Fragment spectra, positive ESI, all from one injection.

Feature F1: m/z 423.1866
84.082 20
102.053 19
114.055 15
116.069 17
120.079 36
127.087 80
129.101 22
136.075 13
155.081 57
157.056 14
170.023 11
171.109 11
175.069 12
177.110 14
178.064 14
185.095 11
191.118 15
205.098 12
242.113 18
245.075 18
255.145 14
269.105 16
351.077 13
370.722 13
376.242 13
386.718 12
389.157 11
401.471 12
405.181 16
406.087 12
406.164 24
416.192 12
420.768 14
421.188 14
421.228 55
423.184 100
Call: Fragments with one fitting formula: 127.087 C6H11N2O+, 114.055 C5H8NO2+, 84.082 C5H10N+. Eluted at 107 s.

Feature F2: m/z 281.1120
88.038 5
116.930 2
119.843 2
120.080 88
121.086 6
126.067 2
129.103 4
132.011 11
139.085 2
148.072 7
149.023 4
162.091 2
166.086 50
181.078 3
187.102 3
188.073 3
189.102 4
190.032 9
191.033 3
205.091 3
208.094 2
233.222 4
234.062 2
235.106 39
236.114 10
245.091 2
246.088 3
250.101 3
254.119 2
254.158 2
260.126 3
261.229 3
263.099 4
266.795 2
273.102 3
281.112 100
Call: Losses from the precursor: CH2O2 to 235.106. [M+H]+ of C13H16N2O5; probably Asp-Phe, NC(CC(=O)O)C(=O)NC(Cc1ccccc1)C(=O)O or a near isomer. (p = 0.80). Eluted at 109 s.
Structure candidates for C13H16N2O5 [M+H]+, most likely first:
beta-aspartyl-phenylalanine, NC(CC(=O)NC(Cc1ccccc1)C(=O)O)C(=O)O 0.30
Asp-Phe, NC(CC(=O)O)C(=O)NC(Cc1ccccc1)C(=O)O 0.15
none of these 0.55

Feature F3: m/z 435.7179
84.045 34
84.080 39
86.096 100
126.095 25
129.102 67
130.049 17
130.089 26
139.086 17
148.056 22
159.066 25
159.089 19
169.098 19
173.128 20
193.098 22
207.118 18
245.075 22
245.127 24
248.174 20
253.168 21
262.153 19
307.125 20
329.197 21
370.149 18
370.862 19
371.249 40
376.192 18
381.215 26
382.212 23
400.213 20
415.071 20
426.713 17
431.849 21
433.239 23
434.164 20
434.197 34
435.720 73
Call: Fragments with one fitting formula: 86.096 C5H12N+, 84.080 C5H10N+, 84.045 C4H6NO+. Eluted at 110 s.

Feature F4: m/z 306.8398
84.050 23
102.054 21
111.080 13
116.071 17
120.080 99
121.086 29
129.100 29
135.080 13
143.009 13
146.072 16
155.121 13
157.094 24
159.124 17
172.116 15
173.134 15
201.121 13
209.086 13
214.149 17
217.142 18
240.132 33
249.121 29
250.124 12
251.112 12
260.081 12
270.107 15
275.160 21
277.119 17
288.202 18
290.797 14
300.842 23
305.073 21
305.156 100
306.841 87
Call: Fragments with one fitting formula: 102.054 C4H8NO2+. Eluted at 114 s.

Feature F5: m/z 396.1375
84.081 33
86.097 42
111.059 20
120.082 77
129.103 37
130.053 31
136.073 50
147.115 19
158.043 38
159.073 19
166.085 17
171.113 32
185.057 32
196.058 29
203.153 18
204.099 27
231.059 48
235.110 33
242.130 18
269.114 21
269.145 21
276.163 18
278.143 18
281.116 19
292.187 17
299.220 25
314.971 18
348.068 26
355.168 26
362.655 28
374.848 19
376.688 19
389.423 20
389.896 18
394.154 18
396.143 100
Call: Fragments with one fitting formula: 129.103 C6H13N2O+, 86.097 C5H12N+, 84.081 C5H10N+. Eluted at 116 s.

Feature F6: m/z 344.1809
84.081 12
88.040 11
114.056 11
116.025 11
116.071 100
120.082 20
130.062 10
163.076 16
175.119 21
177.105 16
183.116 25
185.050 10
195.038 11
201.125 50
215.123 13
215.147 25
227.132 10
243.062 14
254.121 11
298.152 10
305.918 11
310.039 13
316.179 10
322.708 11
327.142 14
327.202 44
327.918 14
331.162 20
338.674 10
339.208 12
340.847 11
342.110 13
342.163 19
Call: C15H26N3O6+; most likely C15H25N3O6 as [M+H]+. No structure assigned. Eluted at 117 s.

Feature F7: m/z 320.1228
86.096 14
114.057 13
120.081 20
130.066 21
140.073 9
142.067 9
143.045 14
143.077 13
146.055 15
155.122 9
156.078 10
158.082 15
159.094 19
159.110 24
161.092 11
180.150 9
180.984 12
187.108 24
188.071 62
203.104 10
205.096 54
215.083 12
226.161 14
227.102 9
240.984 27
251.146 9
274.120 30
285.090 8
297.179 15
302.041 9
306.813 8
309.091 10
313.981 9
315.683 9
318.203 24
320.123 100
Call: Fragments: 274.120 C14H16N3O3+, 205.096 C11H13N2O2+, 188.071 C11H10NO2+, 146.055 C4H8N3O3+, 130.066 C9H8N+, 120.081 C8H10N+. C15H18N3O5+; most likely C15H17N3O5 as [M+H]+. No structure assigned. Eluted at 118 s.

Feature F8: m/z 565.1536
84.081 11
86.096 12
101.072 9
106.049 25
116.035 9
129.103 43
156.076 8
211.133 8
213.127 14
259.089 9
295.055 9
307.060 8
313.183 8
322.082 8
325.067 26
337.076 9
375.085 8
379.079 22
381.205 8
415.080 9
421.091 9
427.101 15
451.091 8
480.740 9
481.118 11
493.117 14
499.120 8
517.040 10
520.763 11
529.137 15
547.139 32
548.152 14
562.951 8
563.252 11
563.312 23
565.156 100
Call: Fragments with one fitting formula: 129.103 C6H13N2O+, 106.049 C3H8NO3+, 101.072 C4H9N2O+, 86.096 C5H12N+, 84.081 C5H10N+. Eluted at 124 s.

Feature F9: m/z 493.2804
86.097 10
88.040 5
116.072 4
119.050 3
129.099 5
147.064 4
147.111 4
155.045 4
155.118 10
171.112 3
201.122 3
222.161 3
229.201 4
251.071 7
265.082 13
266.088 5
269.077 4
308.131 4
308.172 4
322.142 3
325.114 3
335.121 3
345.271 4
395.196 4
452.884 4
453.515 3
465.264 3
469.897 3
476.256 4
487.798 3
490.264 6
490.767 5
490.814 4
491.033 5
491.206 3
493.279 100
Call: Losses from the precursor: NH3 to 476.256. Fragments with one fitting formula: 88.040 C3H6NO2+, 86.097 C5H12N+. Ranked ion formulas (unconfirmed): C25H41N4O4S+ (score 0.10, explains 68%). Eluted at 125 s.

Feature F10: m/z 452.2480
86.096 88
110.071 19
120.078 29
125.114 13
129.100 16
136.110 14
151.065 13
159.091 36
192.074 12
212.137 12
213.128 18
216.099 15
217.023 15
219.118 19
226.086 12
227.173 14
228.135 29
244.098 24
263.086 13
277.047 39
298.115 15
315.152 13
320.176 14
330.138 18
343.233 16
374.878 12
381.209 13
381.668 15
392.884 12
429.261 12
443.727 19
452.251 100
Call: Ion formula probably C20H38NO10+. The call may need more than this one scan. (p = 0.61). Eluted at 126 s.

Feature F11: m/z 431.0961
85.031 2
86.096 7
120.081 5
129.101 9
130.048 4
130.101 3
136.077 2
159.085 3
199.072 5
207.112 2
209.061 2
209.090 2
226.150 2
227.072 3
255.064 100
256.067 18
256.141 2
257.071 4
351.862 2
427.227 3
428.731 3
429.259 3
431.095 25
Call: Losses from the precursor: C6H8O6 to 255.064. C21H19O10+; most likely C21H18O10 as [M+H]+. No structure assigned. (p = 0.80). Eluted at 128 s.

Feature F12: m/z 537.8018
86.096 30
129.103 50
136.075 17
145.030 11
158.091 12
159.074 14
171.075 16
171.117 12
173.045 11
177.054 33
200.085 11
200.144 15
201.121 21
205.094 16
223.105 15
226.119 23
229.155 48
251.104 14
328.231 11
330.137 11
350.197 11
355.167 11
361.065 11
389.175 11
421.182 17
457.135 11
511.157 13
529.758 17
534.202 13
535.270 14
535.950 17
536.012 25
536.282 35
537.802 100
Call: Fragments with one fitting formula: 171.117 C13H15+, 86.096 C5H12N+. Eluted at 128 s.

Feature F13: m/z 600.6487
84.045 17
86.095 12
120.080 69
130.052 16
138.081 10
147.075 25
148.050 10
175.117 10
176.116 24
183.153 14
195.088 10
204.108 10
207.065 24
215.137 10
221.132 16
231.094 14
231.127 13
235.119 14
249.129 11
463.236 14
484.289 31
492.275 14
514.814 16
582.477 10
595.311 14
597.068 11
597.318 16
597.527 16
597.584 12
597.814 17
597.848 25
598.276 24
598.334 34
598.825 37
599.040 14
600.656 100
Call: Fragments with one fitting formula: 147.075 C5H11N2O3+, 84.045 C4H6NO+. Eluted at 129 s.

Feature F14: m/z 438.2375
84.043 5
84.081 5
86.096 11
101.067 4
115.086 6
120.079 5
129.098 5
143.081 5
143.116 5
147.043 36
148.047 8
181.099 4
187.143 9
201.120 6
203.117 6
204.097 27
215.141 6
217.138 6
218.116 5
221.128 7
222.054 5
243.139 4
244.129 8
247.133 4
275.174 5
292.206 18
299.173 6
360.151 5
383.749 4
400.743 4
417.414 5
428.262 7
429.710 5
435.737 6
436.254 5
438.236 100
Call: [M+H]+ of C25H31N3O4; best candidate, uncertain: Dicoumaroyl Spermidine, O=C(C=Cc1ccc(O)cc1)NCCCCNCCCNC(=O)C=Cc1ccc(O)cc1. (p = 0.52). Eluted at 129 s.
Structure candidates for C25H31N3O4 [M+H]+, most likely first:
Dicoumaroyl Spermidine, O=C(C=Cc1ccc(O)cc1)NCCCCNCCCNC(=O)C=Cc1ccc(O)cc1 0.52
O=C1CC(c2ccc(O)cc2)NCCCN(C(=O)C=Cc2ccc(O)cc2)CCCCN1 0.17
O=C1CC(c2ccc(O)cc2)NCCCCN(C(=O)C=Cc2ccc(O)cc2)CCCN1 (in silico) 0.03
none of these 0.28

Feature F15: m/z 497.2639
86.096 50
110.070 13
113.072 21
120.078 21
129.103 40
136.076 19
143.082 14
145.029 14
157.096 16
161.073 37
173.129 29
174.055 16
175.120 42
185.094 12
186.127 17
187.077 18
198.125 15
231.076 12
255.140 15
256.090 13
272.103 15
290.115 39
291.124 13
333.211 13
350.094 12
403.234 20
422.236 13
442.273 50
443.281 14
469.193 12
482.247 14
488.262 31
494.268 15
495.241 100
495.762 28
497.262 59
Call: Fragments with one fitting formula: 113.072 C5H9N2O+, 86.096 C5H12N+. Eluted at 130 s.

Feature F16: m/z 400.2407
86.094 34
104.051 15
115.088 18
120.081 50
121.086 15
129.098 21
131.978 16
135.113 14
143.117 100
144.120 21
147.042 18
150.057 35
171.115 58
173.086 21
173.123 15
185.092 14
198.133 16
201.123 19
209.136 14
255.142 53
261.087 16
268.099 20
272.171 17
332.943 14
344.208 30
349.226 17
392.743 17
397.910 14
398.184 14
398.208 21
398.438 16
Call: Fragments with one fitting formula: 120.081 C8H10N+, 115.088 C5H11N2O+. Eluted at 130 s.

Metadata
Sample origin: Mus musculus
MS platform: maXis
Preparation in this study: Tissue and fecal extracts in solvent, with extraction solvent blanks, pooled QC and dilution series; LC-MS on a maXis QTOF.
Title: CalTech murine model autism study
